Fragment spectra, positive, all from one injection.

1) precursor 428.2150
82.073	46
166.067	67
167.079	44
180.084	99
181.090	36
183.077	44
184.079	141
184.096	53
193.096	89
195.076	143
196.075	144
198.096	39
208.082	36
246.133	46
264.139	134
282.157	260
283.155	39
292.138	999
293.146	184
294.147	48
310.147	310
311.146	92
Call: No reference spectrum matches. Formula: undetermined. Precursor loses C6H10O4 to 282.157. Small ions: 166.067 C12H8N+. Elutes at 2.2 min.

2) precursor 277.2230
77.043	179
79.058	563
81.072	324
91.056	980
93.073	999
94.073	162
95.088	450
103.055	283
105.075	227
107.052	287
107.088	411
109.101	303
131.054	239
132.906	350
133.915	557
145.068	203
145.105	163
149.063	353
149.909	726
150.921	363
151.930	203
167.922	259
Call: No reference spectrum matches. Formula: undetermined. Elutes at 1.9 min.

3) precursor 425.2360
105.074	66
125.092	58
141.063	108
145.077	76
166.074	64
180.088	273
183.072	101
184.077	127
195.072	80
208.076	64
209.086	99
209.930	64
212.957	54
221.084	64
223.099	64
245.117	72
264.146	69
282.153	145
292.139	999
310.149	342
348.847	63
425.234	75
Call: Tentative composition C26H33O5+. This scan alone may not settle the call. Much of the strong signal is not assigned to this ion. Elutes at 2.3 min.

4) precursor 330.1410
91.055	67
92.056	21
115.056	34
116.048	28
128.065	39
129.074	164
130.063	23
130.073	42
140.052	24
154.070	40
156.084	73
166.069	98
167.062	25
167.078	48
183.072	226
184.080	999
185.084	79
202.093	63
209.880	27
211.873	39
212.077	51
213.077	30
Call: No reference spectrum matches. Formula: undetermined. Small ions: 91.055 C7H7+. Elutes at 2.2 min.

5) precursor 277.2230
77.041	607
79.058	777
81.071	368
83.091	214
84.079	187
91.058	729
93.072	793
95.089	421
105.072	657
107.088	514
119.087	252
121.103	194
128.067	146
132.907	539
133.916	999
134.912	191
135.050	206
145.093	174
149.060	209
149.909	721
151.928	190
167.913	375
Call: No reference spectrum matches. Formula: undetermined. Elutes at 1.8 min.

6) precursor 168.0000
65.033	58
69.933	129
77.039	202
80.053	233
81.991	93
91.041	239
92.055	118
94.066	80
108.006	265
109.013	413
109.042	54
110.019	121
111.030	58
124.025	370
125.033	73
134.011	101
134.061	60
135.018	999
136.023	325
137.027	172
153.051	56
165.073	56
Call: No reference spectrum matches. Formula: undetermined. Precursor loses H2S to 134.011. Elutes at 1.8 min.

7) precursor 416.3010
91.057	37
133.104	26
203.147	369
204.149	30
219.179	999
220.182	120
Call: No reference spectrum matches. Ranked ion formulas (unconfirmed): C26H42NOS+ (score 0.25, explains 62%). Elutes at 2.2 min.

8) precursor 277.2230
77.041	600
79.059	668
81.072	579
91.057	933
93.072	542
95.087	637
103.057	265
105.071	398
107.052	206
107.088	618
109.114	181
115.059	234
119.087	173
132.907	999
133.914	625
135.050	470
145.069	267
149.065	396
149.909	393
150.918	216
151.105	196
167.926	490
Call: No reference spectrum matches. Formula: undetermined. Elutes at 1.9 min.

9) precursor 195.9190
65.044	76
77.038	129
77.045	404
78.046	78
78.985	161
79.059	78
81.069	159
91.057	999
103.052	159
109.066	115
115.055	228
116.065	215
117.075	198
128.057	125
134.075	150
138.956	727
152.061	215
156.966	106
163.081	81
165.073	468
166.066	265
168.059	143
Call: Reads as inorganic or metal-containing ion. This scan alone may not settle the call. Elutes at 2.1 min.

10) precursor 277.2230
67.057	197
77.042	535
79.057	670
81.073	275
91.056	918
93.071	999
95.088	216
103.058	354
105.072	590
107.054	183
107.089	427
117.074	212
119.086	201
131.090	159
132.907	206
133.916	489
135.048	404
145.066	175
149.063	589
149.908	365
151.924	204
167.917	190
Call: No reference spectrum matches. Formula: undetermined. Elutes at 1.9 min.

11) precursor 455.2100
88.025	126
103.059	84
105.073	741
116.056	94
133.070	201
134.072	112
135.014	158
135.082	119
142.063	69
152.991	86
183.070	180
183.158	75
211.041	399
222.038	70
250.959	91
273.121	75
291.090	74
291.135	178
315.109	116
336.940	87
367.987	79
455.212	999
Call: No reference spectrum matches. Formula: undetermined. Small ions: 135.082 C9H11O+. Elutes at 1.9 min.

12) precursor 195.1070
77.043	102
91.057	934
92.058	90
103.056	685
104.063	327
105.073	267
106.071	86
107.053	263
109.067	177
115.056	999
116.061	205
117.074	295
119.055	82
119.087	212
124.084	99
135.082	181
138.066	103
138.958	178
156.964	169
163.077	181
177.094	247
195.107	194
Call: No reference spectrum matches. Formula: undetermined. Elutes at 2.2 min.

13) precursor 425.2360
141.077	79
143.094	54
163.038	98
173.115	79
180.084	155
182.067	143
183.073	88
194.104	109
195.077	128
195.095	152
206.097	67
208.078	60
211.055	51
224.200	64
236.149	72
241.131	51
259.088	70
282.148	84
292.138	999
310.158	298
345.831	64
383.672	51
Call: Tentative composition C26H33O5+. This scan alone may not settle the call. Much of the strong signal is not assigned to this ion. Elutes at 2.3 min.

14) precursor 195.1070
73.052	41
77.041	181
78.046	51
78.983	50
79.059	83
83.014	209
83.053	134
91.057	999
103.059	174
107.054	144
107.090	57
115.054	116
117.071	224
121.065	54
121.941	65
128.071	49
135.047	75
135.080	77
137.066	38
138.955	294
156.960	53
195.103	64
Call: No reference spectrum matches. Formula: undetermined. Elutes at 2.2 min.

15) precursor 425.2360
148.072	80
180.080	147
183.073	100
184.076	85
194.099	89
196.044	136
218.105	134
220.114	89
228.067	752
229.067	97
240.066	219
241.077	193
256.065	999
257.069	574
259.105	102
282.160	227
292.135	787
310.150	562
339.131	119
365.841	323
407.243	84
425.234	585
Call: Tentative composition C26H33O5+. This scan alone may not settle the call. Much of the strong signal is not assigned to this ion. Elutes at 2.3 min.

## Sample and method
Organism: Bacillus velezensis and Gaeumannomyces graminis
MS platform: Xevo G2 Q-Tof
Preparation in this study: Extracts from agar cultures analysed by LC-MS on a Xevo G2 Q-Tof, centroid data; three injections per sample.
Setting: co-culture zone, pathogen side
Treatment: co-culture with G. graminis
Study: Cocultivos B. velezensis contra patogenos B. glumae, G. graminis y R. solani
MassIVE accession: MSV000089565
